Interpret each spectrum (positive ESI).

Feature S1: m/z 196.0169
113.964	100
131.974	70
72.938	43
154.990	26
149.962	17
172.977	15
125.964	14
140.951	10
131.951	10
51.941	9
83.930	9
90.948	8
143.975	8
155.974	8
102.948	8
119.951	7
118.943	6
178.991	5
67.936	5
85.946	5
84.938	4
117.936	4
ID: Likely inorganic or metal-containing ion. Elutes at 11.7 min.

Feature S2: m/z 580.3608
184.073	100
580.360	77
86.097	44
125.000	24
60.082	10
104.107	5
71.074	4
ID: Ion C28H55NO9P+, likely [M+H]+ of C28H54NO9P; structure open. Likely class: Glycerophospholipids. Elutes at 11.6 min.
Assigned peaks: 60.082 = C3H10N+; 86.097 = C5H12N+; 104.107 = C5H14NO+; 125.000 = C2H6O4P+; 184.073 = C5H15NO4P+; 580.360 = C28H55NO9P+ precursor

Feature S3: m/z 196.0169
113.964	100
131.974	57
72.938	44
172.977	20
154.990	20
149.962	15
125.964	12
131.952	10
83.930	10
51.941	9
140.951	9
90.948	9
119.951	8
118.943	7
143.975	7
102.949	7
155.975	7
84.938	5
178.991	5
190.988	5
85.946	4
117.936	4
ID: Likely inorganic or metal-containing ion. Elutes at 11.6 min.

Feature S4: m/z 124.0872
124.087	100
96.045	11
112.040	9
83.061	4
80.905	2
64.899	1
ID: Best ion formula, uncertain: C6H10N3+. This spectrum alone may not be enough to confirm it. Elutes at 11.6 min.

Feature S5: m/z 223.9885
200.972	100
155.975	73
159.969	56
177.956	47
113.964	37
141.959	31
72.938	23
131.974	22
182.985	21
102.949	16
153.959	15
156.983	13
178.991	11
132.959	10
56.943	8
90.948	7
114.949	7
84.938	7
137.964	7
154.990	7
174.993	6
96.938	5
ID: Likely inorganic or metal-containing ion. Elutes at 11.6 min.

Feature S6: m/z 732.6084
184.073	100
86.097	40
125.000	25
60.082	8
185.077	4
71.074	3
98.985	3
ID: Best ion formula, uncertain: C41H84N2O6P+. What was isolated is the M+1 isotope of that ion. Elutes at 11.6 min.

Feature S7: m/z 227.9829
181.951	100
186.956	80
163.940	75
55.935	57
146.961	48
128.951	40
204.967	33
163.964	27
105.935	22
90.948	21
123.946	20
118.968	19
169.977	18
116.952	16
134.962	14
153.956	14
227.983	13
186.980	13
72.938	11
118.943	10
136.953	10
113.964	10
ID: Likely inorganic or metal-containing ion. Elutes at 11.6 min.

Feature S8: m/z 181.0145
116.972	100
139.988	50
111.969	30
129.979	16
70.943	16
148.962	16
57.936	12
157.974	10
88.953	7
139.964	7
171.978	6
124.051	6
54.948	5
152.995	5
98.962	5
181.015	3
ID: Likely inorganic or metal-containing ion. Elutes at 11.6 min.

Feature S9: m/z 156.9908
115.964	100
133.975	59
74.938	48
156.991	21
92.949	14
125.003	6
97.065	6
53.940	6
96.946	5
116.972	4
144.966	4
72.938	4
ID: Likely inorganic or metal-containing ion. Elutes at 11.6 min.

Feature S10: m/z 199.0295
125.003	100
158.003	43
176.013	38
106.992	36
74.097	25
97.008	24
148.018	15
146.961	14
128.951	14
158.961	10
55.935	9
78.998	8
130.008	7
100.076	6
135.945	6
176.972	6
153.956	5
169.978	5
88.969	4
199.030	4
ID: Formula: undetermined. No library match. Elutes at 11.6 min.

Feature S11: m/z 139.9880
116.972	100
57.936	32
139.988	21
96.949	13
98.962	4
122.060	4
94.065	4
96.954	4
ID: Likely inorganic or metal-containing ion. Elutes at 11.6 min.

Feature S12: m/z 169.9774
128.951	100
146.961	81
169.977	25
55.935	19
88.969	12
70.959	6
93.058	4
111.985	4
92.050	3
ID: Likely inorganic or metal-containing ion. Elutes at 11.6 min.

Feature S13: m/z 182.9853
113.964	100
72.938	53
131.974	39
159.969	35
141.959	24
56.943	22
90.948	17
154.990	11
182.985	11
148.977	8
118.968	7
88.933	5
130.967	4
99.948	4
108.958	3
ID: Likely inorganic or metal-containing ion. Elutes at 11.6 min.

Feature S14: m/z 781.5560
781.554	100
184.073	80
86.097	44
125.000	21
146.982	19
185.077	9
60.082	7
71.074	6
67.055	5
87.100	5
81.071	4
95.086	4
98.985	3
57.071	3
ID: Small ions: 86.097 C5H12N+, 81.071 C6H9+, 67.055 C5H7+. Formula: undetermined. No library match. Elutes at 11.6 min.

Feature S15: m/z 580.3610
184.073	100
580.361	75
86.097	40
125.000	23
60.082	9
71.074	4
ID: Ion C28H55NO9P+, likely [M+H]+ of C28H54NO9P; structure open. Likely class: Glycerophospholipids. Elutes at 11.7 min.
Assigned peaks: 60.082 = C3H10N+; 86.097 = C5H12N+; 125.000 = C2H6O4P+; 184.073 = C5H15NO4P+; 580.361 = C28H55NO9P+ precursor

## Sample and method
Source: Homo sapiens
Study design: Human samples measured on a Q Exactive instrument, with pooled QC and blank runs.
Method: Q Exactive
Project: data grenoble-08-06-2020-blabla
Repository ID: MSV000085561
